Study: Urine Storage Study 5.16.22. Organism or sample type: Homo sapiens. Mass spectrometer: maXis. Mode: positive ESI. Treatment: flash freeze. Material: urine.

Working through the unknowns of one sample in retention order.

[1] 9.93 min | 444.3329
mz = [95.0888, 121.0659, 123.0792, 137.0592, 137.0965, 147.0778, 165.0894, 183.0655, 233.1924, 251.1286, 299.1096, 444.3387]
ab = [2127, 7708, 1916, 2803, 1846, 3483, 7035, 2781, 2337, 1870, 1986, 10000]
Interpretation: Ion formula probably C24H46NO6+. A better scan would help confirm this.

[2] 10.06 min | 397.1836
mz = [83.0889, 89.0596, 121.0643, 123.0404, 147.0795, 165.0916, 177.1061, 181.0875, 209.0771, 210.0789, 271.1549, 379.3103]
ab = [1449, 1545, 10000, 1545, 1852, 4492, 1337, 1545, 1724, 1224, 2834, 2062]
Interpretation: Small ions: 165.0916 C10H13O2+, 89.0596 C4H9O2+.

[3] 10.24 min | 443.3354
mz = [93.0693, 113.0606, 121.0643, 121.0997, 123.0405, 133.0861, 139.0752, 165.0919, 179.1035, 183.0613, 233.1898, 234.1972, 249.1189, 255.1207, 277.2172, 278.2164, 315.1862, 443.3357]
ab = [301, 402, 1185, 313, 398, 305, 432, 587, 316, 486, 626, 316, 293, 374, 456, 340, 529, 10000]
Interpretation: Small ions: 133.0861 C6H13O3+, 93.0693 C7H9+.

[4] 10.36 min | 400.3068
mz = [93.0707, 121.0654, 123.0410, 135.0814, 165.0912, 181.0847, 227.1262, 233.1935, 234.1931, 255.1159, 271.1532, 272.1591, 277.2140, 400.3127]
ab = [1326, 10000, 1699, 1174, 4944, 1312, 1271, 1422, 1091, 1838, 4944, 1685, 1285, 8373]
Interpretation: Tentatively Triton X-45(n=4), CC(C)(C)CC(C)(C)c1ccc(OCCOCCOCCOCCO)cc1 (C22H38O5, [M+NH4]+). Estimated probability 0.63.
Ranked candidates for C22H38O5 [M+NH4]+: Triton X-45(n=4), CC(C)(C)CC(C)(C)c1ccc(OCCOCCOCCOCCO)cc1, p=63%; something else, p=37%
Peak formulas, by exact mass: 271.1532 = C14H23O5+; 227.1262 = C12H19O4+; 181.0847 = C10H13O3+; 165.0912 = C10H13O2+; 121.0654 = C8H9O+

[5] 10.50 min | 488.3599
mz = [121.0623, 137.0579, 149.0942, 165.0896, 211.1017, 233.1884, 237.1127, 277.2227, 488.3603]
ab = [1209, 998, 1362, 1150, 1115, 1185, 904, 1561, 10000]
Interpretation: Ion formula probably C26H50NO7+. A better scan would help confirm this. Estimated probability 0.81.
Peak formulas, by exact mass: 488.3603 = C26H50NO7+ precursor; 237.1127 = C13H17O4+; 233.1884 = C16H25O+; 165.0896 = C10H13O2+

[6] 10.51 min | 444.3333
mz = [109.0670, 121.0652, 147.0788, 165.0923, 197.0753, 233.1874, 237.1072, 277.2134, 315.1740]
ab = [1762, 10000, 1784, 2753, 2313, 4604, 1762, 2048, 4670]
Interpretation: Composition C24H46NO6+; not identified further. A better scan would help confirm this.

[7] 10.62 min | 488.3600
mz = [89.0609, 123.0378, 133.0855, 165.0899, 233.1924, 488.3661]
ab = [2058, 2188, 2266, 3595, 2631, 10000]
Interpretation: Composition C26H50NO7+; not identified further. A better scan would help confirm this.

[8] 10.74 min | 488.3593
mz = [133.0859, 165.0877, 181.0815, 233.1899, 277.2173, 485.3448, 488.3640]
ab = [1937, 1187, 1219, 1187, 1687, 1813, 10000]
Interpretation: Ion formula probably C26H50NO7+.

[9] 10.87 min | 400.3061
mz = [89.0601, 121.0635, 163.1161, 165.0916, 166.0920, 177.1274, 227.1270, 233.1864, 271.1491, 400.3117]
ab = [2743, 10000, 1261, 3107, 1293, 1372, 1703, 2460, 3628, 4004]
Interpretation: Tentatively Triton X-45(n=4), CC(C)(C)CC(C)(C)c1ccc(OCCOCCOCCOCCO)cc1 (C22H38O5, [M+NH4]+). Estimated probability 0.66.
Ranked candidates for C22H38O5 [M+NH4]+: Triton X-45(n=4), CC(C)(C)CC(C)(C)c1ccc(OCCOCCOCCOCCO)cc1, p=66%; something else, p=34%
Peak formulas, by exact mass: 227.1270 = C12H19O4+; 177.1274 = C12H17O+; 165.0916 = C10H13O2+; 121.0635 = C8H9O+

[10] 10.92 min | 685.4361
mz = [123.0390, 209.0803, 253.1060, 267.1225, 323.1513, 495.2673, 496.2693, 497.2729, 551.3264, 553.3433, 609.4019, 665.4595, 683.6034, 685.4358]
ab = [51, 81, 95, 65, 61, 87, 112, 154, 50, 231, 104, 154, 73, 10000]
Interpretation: Ion formula probably C42H63NaO4P+. This ion alone may not settle the call.

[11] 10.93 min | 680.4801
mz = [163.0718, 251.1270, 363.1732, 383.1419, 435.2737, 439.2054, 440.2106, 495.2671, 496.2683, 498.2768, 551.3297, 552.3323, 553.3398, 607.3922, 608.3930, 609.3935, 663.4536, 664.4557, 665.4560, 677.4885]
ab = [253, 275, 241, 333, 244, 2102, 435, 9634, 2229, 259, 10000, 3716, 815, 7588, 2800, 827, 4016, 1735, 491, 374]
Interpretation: [M+NH4]+ of C42H63O4P, probably Tris(2,4-di-tert-butylphenyl)phosphate, CC(C)(C)c1ccc(OP(=O)(Oc2ccc(C(C)(C)C)cc2C(C)(C)C)Oc2ccc(C(C)(C)C)cc2C(C)(C)C)c(C(C)(C)C)c1. Estimated probability 0.80.
Ranked candidates for C42H63O4P [M+NH4]+: Tris(2,4-di-tert-butylphenyl)phosphate, CC(C)(C)c1ccc(OP(=O)(Oc2ccc(C(C)(C)C)cc2C(C)(C)C)Oc2ccc(C(C)(C)C)cc2C(C)(C)C)c(C(C)(C)C)c1, p=80%; something else, p=20%
Peak formulas, by exact mass: 663.4536 = C42H64O4P+ loss of NH3; 607.3922 = C38H56O4P+ loss of C4H11N; 553.3398 = C34H50O4P+; 551.3297 = C34H48O4P+; 495.2671 = C30H40O4P+

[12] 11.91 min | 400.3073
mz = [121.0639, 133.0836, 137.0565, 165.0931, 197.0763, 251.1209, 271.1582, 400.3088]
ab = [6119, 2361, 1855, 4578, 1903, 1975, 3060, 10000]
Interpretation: Composition C22H42NO5+; not identified further. A better scan would help confirm this.

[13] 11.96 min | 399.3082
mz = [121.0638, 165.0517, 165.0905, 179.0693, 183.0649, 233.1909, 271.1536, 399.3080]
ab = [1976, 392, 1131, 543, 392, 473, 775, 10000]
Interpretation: Ranked ion formulas (unconfirmed): C23H43O5+ (78% of fragment height).
